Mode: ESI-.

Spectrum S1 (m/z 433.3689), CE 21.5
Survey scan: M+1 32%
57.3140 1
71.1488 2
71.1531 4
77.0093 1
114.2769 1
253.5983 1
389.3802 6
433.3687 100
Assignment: Ion formula C28H49O3-; adduct and structure open. This scan alone may not settle the call. RT = 1563 s

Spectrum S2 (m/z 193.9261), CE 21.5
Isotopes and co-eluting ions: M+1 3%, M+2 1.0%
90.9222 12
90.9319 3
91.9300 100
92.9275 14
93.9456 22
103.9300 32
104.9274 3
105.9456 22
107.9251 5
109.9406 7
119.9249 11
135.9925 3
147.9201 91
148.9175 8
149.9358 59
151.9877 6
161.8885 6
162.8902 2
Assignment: Likely inorganic or metal-containing ion. RT = 1556 s

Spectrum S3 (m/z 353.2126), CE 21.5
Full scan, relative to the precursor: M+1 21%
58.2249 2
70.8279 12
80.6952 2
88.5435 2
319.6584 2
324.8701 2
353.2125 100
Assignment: Ion formula probably C23H29O3-. This scan alone may not settle the call. RT = 1555 s

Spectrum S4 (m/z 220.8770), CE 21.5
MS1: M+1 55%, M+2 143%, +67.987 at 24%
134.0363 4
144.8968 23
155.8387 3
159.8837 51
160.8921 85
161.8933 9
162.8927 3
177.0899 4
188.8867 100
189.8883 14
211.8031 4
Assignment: Likely inorganic or metal-containing ion. RT = 1561 s

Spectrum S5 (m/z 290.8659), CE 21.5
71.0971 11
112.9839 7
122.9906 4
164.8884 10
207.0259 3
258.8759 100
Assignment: Likely inorganic or metal-containing ion. This scan alone may not settle the call. RT = 1560 s

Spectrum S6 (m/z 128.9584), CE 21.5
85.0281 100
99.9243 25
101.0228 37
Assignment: Likely inorganic or metal-containing ion. This scan alone may not settle the call. The spectrum may be mixed. RT = 1558 s

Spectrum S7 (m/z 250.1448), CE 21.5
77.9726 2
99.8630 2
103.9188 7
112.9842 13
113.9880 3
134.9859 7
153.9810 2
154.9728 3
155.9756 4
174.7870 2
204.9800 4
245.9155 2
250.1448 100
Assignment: Likely inorganic or metal-containing ion. The spectrum may be mixed. RT = 1559 s

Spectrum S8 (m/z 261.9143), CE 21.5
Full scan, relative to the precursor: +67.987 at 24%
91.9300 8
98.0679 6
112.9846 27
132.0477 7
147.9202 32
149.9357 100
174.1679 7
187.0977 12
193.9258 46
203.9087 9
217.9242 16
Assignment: Likely inorganic or metal-containing ion. RT = 1558 s

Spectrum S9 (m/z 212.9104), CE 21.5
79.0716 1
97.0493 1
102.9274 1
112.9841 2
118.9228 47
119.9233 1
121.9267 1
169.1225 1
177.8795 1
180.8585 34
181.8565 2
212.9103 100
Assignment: Likely inorganic or metal-containing ion. RT = 1564 s

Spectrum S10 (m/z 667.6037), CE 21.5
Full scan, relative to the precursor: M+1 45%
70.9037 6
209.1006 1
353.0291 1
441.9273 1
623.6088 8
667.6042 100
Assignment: Likely inorganic or metal-containing ion. RT = 1560 s

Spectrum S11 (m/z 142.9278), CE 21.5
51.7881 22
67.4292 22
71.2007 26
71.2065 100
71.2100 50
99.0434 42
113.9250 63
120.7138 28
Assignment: Likely inorganic or metal-containing ion. This scan alone may not settle the call. The spectrum may be mixed. RT = 1557 s

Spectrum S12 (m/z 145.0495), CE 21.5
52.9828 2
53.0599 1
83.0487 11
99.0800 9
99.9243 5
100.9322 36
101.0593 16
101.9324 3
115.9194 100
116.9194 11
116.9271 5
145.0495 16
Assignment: Likely inorganic or metal-containing ion. The spectrum may be mixed. RT = 1564 s

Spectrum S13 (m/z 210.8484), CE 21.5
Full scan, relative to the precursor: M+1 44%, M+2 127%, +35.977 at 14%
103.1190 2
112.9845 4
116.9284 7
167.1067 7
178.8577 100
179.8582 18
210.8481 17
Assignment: Likely inorganic or metal-containing ion. RT = 1565 s

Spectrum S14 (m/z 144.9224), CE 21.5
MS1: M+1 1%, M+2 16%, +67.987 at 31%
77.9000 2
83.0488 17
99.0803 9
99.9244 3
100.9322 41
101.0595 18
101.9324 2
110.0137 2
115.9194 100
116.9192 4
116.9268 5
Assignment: Likely inorganic or metal-containing ion. RT = 1556 s

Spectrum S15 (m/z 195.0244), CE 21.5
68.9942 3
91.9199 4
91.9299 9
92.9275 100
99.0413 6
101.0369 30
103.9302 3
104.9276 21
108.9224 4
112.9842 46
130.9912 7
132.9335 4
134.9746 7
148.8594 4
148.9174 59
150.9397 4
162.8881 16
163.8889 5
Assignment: Likely inorganic or metal-containing ion. The spectrum may be mixed. RT = 1555 s

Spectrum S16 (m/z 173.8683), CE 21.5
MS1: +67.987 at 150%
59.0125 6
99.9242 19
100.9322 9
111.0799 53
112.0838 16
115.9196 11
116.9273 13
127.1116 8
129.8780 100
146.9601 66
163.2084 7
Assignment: Likely inorganic or metal-containing ion. RT = 1556 s

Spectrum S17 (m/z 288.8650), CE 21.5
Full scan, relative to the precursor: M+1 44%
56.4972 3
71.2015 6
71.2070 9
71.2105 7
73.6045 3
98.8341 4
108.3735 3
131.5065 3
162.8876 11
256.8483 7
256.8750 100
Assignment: Likely inorganic or metal-containing ion. This scan alone may not settle the call. RT = 1564 s

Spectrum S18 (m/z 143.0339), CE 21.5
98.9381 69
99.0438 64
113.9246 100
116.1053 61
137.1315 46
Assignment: Likely inorganic or metal-containing ion. This scan alone may not settle the call. The spectrum may be mixed. RT = 1557 s

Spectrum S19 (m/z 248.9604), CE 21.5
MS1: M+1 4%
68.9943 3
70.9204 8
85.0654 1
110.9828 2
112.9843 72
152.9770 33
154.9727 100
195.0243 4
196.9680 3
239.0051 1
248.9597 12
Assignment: Likely inorganic or metal-containing ion. RT = 1558 s

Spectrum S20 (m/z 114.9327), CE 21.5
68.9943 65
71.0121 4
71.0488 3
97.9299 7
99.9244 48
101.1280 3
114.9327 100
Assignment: Likely inorganic or metal-containing ion. This scan alone may not settle the call. The spectrum may be mixed. RT = 1563 s

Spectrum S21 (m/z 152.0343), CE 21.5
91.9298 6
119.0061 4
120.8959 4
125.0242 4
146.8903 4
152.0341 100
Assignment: Likely inorganic or metal-containing ion. This scan alone may not settle the call. RT = 1559 s

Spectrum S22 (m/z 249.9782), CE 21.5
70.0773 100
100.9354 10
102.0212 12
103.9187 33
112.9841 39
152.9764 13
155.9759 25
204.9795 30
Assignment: Likely inorganic or metal-containing ion. This scan alone may not settle the call. The spectrum may be mixed. RT = 1558 s

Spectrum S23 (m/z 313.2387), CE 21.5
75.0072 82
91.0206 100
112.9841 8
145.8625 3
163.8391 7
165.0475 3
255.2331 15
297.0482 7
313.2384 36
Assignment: Likely formula C18H34O4 ([M-H]-, ion C18H33O4-). Much of the strong signal is not assigned to this ion. The spectrum may be mixed. RT = 1560 s

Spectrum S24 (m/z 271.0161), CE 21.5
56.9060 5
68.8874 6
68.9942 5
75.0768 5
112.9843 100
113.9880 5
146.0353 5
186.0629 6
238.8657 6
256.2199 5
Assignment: Likely inorganic or metal-containing ion. RT = 1561 s

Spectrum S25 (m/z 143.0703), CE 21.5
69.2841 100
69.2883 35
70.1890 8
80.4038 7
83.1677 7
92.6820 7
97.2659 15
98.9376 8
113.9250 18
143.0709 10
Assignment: Likely inorganic or metal-containing ion. The spectrum may be mixed. RT = 1559 s

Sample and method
Sample origin: Solanum lycopersicum
Acquired on: Thermo Q Exactive Plus Orbitrap
Method: C30 reversed phase, negative mode
Treatment: hypoxia (48 h waterlogging)
Strain: Moneymaker
Material: roots
Extract: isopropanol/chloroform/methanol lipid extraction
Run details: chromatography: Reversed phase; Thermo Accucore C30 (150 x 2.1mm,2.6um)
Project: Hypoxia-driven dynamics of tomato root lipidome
